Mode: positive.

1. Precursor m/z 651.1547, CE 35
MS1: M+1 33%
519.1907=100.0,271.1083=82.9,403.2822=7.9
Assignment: Tentatively Avatrombopag, O=C(Nc1nc(-c2cc(Cl)cs2)c(N2CCN(C3CCCCC3)CC2)s1)c1cnc(N2CCC(C(=O)O)CC2)c(Cl)c1 (C29H34Cl2N6O3S2, [M+H]+). The selected precursor is its M+2 isotope peak. tR 2855 s.

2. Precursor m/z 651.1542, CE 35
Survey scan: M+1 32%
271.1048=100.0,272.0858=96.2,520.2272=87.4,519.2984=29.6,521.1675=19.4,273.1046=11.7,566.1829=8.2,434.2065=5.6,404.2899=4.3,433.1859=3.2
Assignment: Ion formula probably C29H31O17+. A better scan would help confirm this. tR 2883 s.

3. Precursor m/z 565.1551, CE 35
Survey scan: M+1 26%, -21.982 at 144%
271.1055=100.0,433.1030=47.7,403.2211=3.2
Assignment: Ion formula probably C26H29O14+. A better scan would help confirm this. Some main peaks are unassigned, so the spectrum may be mixed. tR 2819 s.

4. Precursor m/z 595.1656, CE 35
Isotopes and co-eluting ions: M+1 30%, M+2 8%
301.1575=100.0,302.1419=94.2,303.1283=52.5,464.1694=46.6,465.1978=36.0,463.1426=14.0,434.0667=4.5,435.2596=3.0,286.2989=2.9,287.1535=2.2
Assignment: Ion formula probably C27H31O15+. A better scan would help confirm this. tR 2792 s.

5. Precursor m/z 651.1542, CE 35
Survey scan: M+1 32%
271.1032=100.0 C9H19O9+,519.1724=60.7,565.2241=5.2,433.1974=4.7,475.1988=3.1
Assignment: Ion formula probably C29H31O17+. A better scan would help confirm this. tR 2882 s.
Candidates, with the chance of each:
  Apigenin 7-O-(6''-malonyl-apiosyl-glucoside), O=C(O)CC(=O)OCC1OC(OCC2OC(Oc3cc(O)c4c(=O)cc(-c5ccc(O)cc5)oc4c3)C(O)C(O)C2O)C(O)C1O as [M+H]+: 0.13
  O=C(O)CC(=O)OCC1OC(Oc2cc3c(O)cc(O)cc3[o+]c2-c2ccc(O)cc2)C(OC2OCC(O)C(O)C2O)C(O)C1O as [M]+: 0.05
  Malonylapiin, O=C(O)CC(=O)OCC1OC(Oc2cc(O)c3c(=O)cc(-c4ccc(O)cc4)oc3c2)C(OC2OCC(O)(CO)C2O)C(O)C1O as [M+H]+: 0.05
  none of these: 0.77

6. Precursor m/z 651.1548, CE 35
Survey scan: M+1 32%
271.1111=100.0 C20H15O+,433.1542=18.2,519.2077=3.3,489.2590=2.1
Assignment: Ion formula probably C29H31O17+. A better scan would help confirm this. tR 2834 s.

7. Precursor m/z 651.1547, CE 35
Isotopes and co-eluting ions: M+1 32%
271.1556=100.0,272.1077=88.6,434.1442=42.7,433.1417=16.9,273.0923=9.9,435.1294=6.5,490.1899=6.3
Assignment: Ion formula probably C29H31O17+. A better scan would help confirm this. tR 2809 s.

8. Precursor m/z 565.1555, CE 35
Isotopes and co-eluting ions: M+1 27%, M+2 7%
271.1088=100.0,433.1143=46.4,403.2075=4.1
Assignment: Ion formula probably C26H29O14+. A better scan would help confirm this. Some main peaks are unassigned, so the spectrum may be mixed. tR 2787 s.

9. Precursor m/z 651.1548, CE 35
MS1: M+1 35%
271.0963=100.0 C16H15O4+,433.2144=26.3,489.2706=3.6
Assignment: Ion formula probably C29H31O17+. A better scan would help confirm this. tR 2801 s.
Candidates, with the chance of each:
  O=C(O)CC(=O)OCC1OC(Oc2cc3c(O)cc(O)cc3[o+]c2-c2ccc(O)cc2)C(OC2OCC(O)C(O)C2O)C(O)C1O as [M]+: 0.11
  Malonylapiin, O=C(O)CC(=O)OCC1OC(Oc2cc(O)c3c(=O)cc(-c4ccc(O)cc4)oc3c2)C(OC2OCC(O)(CO)C2O)C(O)C1O as [M+H]+: 0.04
  none of these: 0.85

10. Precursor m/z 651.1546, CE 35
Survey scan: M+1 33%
271.1115=100.0 C20H15O+,519.2032=75.9,433.0993=6.2 C17H21O13+,565.3028=5.6,475.2266=4.2,403.2280=3.9
Assignment: Ion formula probably C29H31O17+. A better scan would help confirm this. tR 2861 s.
Candidates, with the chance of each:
  Apigenin 7-O-(6''-malonyl-apiosyl-glucoside), O=C(O)CC(=O)OCC1OC(OCC2OC(Oc3cc(O)c4c(=O)cc(-c5ccc(O)cc5)oc4c3)C(O)C(O)C2O)C(O)C1O as [M+H]+: 0.13
  O=C(O)CC(=O)OCC1OC(Oc2cc3c(O)cc(O)cc3[o+]c2-c2ccc(O)cc2)C(OC2OCC(O)C(O)C2O)C(O)C1O as [M]+: 0.05
  Malonylapiin, O=C(O)CC(=O)OCC1OC(Oc2cc(O)c3c(=O)cc(-c4ccc(O)cc4)oc3c2)C(OC2OCC(O)(CO)C2O)C(O)C1O as [M+H]+: 0.05
  none of these: 0.77

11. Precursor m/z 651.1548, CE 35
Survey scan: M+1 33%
271.1494=100.0 C21H19+,272.1052=85.4 C16H16O4+•,434.1375=37.2 C25H22O7+•,433.1544=16.5,273.1801=8.7,435.1420=6.0,490.1535=5.6,489.0692=2.1
Assignment: Ion formula probably C29H31O17+. A better scan would help confirm this. tR 2806 s.
Candidates, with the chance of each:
  O=C(O)CC(=O)OCC1OC(Oc2cc3c(O)cc(O)cc3[o+]c2-c2ccc(O)cc2)C(OC2OCC(O)C(O)C2O)C(O)C1O as [M]+: 0.11
  Malonylapiin, O=C(O)CC(=O)OCC1OC(Oc2cc(O)c3c(=O)cc(-c4ccc(O)cc4)oc3c2)C(OC2OCC(O)(CO)C2O)C(O)C1O as [M+H]+: 0.04
  none of these: 0.85

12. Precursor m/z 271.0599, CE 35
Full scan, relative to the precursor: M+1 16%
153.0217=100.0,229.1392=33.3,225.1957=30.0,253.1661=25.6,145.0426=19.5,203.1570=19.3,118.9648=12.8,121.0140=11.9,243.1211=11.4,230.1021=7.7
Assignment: Ion formula probably C15H11O5+. Some main peaks are unassigned, so the spectrum may be mixed. tR 2888 s.

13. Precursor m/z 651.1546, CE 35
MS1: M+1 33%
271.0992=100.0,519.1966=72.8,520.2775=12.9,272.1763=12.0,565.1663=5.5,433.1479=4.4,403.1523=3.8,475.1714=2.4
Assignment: Ion formula probably C29H31O17+. A better scan would help confirm this. Some main peaks are unassigned, so the spectrum may be mixed. tR 2861 s.

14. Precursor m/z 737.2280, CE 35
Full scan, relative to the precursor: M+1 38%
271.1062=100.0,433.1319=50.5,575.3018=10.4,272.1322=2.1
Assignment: Tentative formulas, best first: C26H47N2O18P2+ (score 0.11, explains 84%). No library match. tR 2848 s.

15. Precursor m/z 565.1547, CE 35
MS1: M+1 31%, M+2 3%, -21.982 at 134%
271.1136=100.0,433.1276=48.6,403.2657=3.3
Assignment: Ion formula probably C26H29O14+. A better scan would help confirm this. tR 2823 s.

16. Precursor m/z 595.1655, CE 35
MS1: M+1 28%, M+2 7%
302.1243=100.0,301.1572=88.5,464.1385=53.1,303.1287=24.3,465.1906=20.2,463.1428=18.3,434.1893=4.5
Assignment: Ion formula probably C27H31O15+. A better scan would help confirm this. Some main peaks are unassigned, so the spectrum may be mixed. tR 2794 s.

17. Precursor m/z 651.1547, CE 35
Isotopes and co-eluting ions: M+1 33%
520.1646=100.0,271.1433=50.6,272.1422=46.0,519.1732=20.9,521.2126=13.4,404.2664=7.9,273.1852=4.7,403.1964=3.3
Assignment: [M+H]+ of C29H34Cl2N6O3S2; a weak lead is Avatrombopag, O=C(Nc1nc(-c2cc(Cl)cs2)c(N2CCN(C3CCCCC3)CC2)s1)c1cnc(N2CCC(C(=O)O)CC2)c(Cl)c1 or something close to it. The selected precursor is its M+2 isotope peak. tR 2856 s.

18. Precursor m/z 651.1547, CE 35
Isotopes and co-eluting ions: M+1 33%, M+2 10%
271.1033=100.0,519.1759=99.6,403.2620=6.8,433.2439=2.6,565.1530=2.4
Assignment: Tentatively Avatrombopag, O=C(Nc1nc(-c2cc(Cl)cs2)c(N2CCN(C3CCCCC3)CC2)s1)c1cnc(N2CCC(C(=O)O)CC2)c(Cl)c1 (C29H34Cl2N6O3S2, [M+H]+). The selected precursor is its M+2 isotope peak. tR 2858 s.

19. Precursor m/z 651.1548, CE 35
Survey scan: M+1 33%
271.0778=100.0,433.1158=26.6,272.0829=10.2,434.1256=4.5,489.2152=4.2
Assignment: Ion formula probably C29H31O17+. A better scan would help confirm this. tR 2806 s.

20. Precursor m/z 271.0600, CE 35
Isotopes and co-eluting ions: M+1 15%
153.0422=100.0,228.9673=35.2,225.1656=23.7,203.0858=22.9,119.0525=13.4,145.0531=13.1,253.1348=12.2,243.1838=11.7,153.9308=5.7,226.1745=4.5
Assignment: Ion formula probably C15H11O5+. May be an in-source fragment. Some main peaks are unassigned, so the spectrum may be mixed. tR 2865 s.

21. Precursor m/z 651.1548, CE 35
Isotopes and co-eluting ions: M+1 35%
271.0973=100.0 C16H15O4+,433.1440=29.0,272.0736=9.9,434.0975=4.5,489.1412=3.1
Assignment: Ion formula probably C29H31O17+. A better scan would help confirm this. tR 2802 s.
Candidates, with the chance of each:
  O=C(O)CC(=O)OCC1OC(Oc2cc3c(O)cc(O)cc3[o+]c2-c2ccc(O)cc2)C(OC2OCC(O)C(O)C2O)C(O)C1O as [M]+: 0.11
  Malonylapiin, O=C(O)CC(=O)OCC1OC(Oc2cc(O)c3c(=O)cc(-c4ccc(O)cc4)oc3c2)C(OC2OCC(O)(CO)C2O)C(O)C1O as [M+H]+: 0.04
  none of these: 0.85

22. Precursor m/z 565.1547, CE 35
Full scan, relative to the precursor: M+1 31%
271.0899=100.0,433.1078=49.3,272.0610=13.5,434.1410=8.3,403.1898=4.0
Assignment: Ion formula probably C26H29O14+. A better scan would help confirm this. Some main peaks are unassigned, so the spectrum may be mixed. tR 2802 s.

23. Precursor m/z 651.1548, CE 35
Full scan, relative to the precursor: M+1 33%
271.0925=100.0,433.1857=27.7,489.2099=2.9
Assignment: Ion formula probably C29H31O17+. A better scan would help confirm this. Some main peaks are unassigned, so the spectrum may be mixed. tR 2805 s.

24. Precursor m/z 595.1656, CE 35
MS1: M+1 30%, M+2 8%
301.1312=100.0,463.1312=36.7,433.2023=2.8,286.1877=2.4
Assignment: Ion formula probably C27H31O15+. A better scan would help confirm this. tR 2790 s.

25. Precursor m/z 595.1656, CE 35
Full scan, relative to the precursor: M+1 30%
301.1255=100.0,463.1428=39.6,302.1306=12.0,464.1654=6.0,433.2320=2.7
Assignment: Ion formula probably C27H31O15+. A better scan would help confirm this. tR 2786 s.

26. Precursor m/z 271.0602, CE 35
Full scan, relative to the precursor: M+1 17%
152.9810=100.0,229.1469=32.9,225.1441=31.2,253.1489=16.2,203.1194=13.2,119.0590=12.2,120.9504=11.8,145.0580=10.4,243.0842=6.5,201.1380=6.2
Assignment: Ion formula probably C15H11O5+. May be an in-source fragment. tR 2862 s.

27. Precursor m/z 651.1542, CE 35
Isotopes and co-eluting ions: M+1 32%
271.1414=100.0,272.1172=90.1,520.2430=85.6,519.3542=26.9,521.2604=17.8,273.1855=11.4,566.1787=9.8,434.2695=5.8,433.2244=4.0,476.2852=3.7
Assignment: Ion formula probably C29H31O17+. A better scan would help confirm this. tR 2877 s.

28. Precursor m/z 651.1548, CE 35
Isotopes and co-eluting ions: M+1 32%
271.0823=100.0 C12H15O7+,433.0851=22.3,489.2778=2.4
Assignment: Ion formula probably C29H31O17+. A better scan would help confirm this. tR 2830 s.

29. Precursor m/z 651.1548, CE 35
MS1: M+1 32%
271.0963=100.0 C16H15O4+,433.1167=24.2,272.0754=9.6,434.2011=3.0,489.1397=2.7
Assignment: Ion formula probably C29H31O17+. A better scan would help confirm this. tR 2830 s.

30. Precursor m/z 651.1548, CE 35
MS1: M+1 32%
271.0822=100.0 C12H15O7+,433.1140=20.1 C21H21O10+,272.0879=10.3,519.2409=3.1,434.1158=2.9,489.1629=2.4
Assignment: Ion formula probably C29H31O17+. A better scan would help confirm this. tR 2835 s.

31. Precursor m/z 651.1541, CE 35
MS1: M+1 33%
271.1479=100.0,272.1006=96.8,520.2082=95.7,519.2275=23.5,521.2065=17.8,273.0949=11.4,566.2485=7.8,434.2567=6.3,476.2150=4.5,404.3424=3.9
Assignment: Ion formula probably C29H31O17+. A better scan would help confirm this. Some main peaks are unassigned, so the spectrum may be mixed. tR 2880 s.

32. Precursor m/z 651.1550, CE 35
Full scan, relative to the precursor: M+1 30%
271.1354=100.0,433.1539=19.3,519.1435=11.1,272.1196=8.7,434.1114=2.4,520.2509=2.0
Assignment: Ion formula probably C29H31O17+. A better scan would help confirm this. tR 2839 s.

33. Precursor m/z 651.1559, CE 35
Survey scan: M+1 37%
271.0970=100.0 C16H15O4+,433.1670=28.6,489.1590=3.8,519.2623=3.5
Assignment: Ion formula probably C29H31O17+. A better scan would help confirm this. tR 2799 s.
Candidates, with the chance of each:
  O=C(O)CC(=O)OCC1OC(Oc2cc3c(O)cc(O)cc3[o+]c2-c2ccc(O)cc2)C(OC2OCC(O)C(O)C2O)C(O)C1O as [M]+: 0.11
  Malonylapiin, O=C(O)CC(=O)OCC1OC(Oc2cc(O)c3c(=O)cc(-c4ccc(O)cc4)oc3c2)C(OC2OCC(O)(CO)C2O)C(O)C1O as [M+H]+: 0.04
  none of these: 0.85

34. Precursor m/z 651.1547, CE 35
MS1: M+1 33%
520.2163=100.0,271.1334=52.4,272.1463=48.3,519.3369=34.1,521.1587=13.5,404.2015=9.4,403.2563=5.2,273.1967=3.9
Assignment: Ion formula probably C29H31O17+. A better scan would help confirm this. Some main peaks are unassigned, so the spectrum may be mixed. tR 2848 s.

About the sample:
Listed for the study as a whole: Petroselinum crispum, blank sample
Mass spectrometer: LTQ-FT (Thermo Fisher Scientific)
Run details: treatment: cultivation shelf grown, 15N labeled; organism: Petroselinum crispum; tissue: root
Project: LC-MS analysis of parsley
